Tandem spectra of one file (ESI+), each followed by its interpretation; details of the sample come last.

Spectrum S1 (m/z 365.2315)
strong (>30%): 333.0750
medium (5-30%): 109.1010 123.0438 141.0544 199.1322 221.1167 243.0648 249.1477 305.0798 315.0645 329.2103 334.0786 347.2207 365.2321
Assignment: C21H33O5+; most likely C21H32O5 as [M+H]+. No structure assigned. Much of the strong signal is not assigned to this ion. RT = 255 s

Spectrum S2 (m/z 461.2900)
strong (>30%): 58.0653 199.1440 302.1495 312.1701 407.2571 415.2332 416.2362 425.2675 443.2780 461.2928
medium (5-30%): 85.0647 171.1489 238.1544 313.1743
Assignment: Low-mass fragments fit 171.1489 C9H19N2O+, 85.0647 C5H9O+, 58.0653 C3H8N+. No formula scored well. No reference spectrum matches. RT = 268 s

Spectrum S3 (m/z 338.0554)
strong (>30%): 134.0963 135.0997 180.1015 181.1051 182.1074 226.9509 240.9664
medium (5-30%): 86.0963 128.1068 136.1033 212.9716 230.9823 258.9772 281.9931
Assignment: Reads as inorganic or metal-containing ion. This scan alone may not settle the call. Confidence 0.78. RT = 263 s

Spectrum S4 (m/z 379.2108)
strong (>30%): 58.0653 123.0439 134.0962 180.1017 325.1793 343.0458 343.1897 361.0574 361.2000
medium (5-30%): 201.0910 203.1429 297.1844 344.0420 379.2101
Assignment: C21H31O6+; most likely C21H30O6 as [M+H]+. No structure assigned. Confidence 0.89. RT = 258 s.
Peak formulas, by exact mass: m/z 123.0439 C7H7O2+; m/z 201.0910 C13H13O2+; m/z 203.1429 C14H19O+; m/z 297.1844 C20H25O2+ (loss of CH6O4); m/z 325.1793 C21H25O3+ (loss of 3 H2O); m/z 343.1897 C21H27O4+ (loss of 2 H2O); m/z 361.2000 C21H29O5+ (loss of H2O); m/z 379.2101 C21H31O6+ precursor

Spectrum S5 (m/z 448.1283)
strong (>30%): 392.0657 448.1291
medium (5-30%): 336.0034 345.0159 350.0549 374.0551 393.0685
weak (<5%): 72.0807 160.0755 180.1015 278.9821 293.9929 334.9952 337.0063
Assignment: Reads as metal adduct ion. Confidence 0.50. RT = 261 s

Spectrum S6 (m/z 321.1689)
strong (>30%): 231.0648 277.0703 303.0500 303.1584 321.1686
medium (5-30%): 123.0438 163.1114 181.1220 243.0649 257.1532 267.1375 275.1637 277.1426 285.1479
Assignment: C18H25O5+; most likely C18H24O5 as [M+H]+. No structure assigned. Confidence 0.87. RT = 263 s.
Peak formulas, by exact mass: m/z 123.0438 C7H7O2+; m/z 163.1114 C11H15O+; m/z 181.1220 C11H17O2+; m/z 257.1532 C17H21O2+ (loss of CH2O2 + H2O); m/z 267.1375 C18H19O2+ (loss of 3 H2O); m/z 275.1637 C17H23O3+ (loss of CH2O2); m/z 277.1426 C16H21O4+ (loss of C2H4O); m/z 285.1479 C18H21O3+ (loss of 2 H2O); m/z 303.1584 C18H23O4+ (loss of H2O); m/z 321.1686 C18H25O5+ precursor

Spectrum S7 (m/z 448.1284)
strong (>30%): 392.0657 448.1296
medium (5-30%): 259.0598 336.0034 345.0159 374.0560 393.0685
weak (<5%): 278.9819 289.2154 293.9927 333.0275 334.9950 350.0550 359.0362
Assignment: Reads as metal adduct ion. Confidence 0.50. RT = 271 s

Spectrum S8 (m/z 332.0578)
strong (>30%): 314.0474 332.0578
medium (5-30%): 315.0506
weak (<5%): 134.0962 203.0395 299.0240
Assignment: Tentative composition C16H14NO5S+. Confidence 0.51. RT = 277 s.
Ranked candidates for C16H13NO5S [M+H]+: Altenusinoide B, COc1cc(O)c(C(=O)O)c(-c2cc(O)c3ncsc3c2C)c1 17%; Altenusinoide A, COc1cc(O)c(C(=O)O)c(-c2c(C)cc(O)c3ncsc23)c1 10%; none of these 73%
Peak formulas, by exact mass: m/z 314.0474 C16H12NO4S+ (loss of H2O); m/z 332.0578 C16H14NO5S+ precursor

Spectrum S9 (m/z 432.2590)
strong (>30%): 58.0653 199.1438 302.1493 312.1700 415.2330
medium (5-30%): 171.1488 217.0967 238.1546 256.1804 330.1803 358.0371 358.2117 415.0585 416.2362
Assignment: [M+NH4]+ of C22H30N4O4; a weak lead is Tentoxin, CC(C)CC1NC(=O)C(C)N(C)C(=O)CNC(=O)C(=Cc2ccccc2)N(C)C1=O or something close to it. Class: Carboxylic acids and derivatives. Confidence 0.66. RT = 273 s.
Ranked candidates for C22H30N4O4 [M+NH4]+: Tentoxin, CC(C)CC1NC(=O)C(C)N(C)C(=O)CNC(=O)C(=Cc2ccccc2)N(C)C1=O 66%; none of these 34%
Peak formulas, by exact mass: m/z 58.0653 C3H8N+; m/z 171.1488 C9H19N2O+; m/z 199.1438 C10H19N2O2+; m/z 217.0967 C12H13N2O2+; m/z 238.1546 C12H20N3O2+; m/z 256.1804 C16H22N3+; m/z 302.1493 C16H20N3O3+; m/z 312.1700 C18H22N3O2+; m/z 330.1803 C18H24N3O3+; m/z 358.2117 C20H28N3O3+ (loss of C2H6N2O); m/z 415.2330 C22H31N4O4+ (loss of NH3)

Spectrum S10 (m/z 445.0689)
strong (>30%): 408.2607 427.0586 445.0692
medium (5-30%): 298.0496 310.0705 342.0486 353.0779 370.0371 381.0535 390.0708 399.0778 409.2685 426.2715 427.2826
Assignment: Tentative composition C20H17N2O8S+. This scan alone may not settle the call. Confidence 0.80. RT = 260 s.
Peak formulas, by exact mass: m/z 310.0705 C17H12NO5+; m/z 342.0486 C16H10N2O7+•; m/z 370.0371 C18H12NO6S+ (loss of C2H5NO2); m/z 381.0535 C19H13N2O5S+ (loss of CH2O2 + H2O); m/z 427.0586 C20H15N2O7S+ (loss of H2O); m/z 445.0692 C20H17N2O8S+ precursor

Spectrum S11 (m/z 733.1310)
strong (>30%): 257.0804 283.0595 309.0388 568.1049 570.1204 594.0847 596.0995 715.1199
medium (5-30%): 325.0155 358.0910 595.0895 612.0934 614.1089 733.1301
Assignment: Neutral losses: H2O to 715.1199. Formula candidates: C26H29N4O21+ 0.19. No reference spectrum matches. RT = 266 s

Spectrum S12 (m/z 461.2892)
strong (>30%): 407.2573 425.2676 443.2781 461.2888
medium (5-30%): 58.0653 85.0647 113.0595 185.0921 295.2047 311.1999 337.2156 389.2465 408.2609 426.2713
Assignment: C27H41O6+; most likely C27H40O6 as [M+H]+. No structure assigned. Class: Steroids and steroid derivatives. Confidence 0.77. RT = 257 s.
Peak formulas, by exact mass: m/z 85.0647 C5H9O+; m/z 113.0595 C6H9O2+; m/z 295.2047 C21H27O+; m/z 311.1999 C21H27O2+; m/z 389.2465 C27H33O2+ (loss of H8O4); m/z 407.2573 C27H35O3+ (loss of 3 H2O); m/z 425.2676 C27H37O4+ (loss of 2 H2O); m/z 443.2781 C27H39O5+ (loss of H2O); m/z 461.2888 C27H41O6+ precursor

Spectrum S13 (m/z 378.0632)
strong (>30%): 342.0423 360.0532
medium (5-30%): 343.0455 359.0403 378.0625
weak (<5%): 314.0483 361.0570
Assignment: Tentative composition C17H16NO7S+. Confidence 0.58. RT = 271 s.
Peak formulas, by exact mass: m/z 314.0483 C16H12NO4S+ (loss of CH2O2 + H2O); m/z 342.0423 C17H12NO5S+ (loss of 2 H2O); m/z 360.0532 C17H14NO6S+ (loss of H2O); m/z 378.0625 C17H16NO7S+ precursor

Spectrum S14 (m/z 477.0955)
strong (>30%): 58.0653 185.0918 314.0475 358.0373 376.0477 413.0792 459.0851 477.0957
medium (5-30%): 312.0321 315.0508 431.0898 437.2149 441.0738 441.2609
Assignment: Tentative composition C21H21N2O9S+. Confidence 0.77. RT = 266 s.
Peak formulas, by exact mass: m/z 58.0653 C3H8N+; m/z 185.0918 C8H13N2O3+; m/z 312.0321 C16H10NO4S+; m/z 314.0475 C16H12NO4S+; m/z 358.0373 C17H12NO6S+; m/z 376.0477 C17H14NO7S+; m/z 413.0792 C20H17N2O6S+ (loss of CH2O2 + H2O); m/z 431.0898 C20H19N2O7S+ (loss of CH2O2); m/z 441.0738 C21H17N2O7S+ (loss of 2 H2O); m/z 459.0851 C21H19N2O8S+ (loss of H2O); m/z 477.0957 C21H21N2O9S+ precursor

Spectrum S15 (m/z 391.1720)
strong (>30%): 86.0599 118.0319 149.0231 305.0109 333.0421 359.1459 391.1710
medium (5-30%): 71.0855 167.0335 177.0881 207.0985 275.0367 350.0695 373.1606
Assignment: The ion is C19H28NaO7+. This scan alone may not settle the call. RT = 267 s

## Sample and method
Source: Alternaria
Acquired on: Q Exactive
Preparation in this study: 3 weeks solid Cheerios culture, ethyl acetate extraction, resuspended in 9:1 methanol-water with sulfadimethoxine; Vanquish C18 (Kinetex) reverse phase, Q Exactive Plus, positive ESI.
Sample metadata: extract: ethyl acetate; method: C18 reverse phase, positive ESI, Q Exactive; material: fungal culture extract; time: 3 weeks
Title: Chemical and Genetic Fungal Diversity
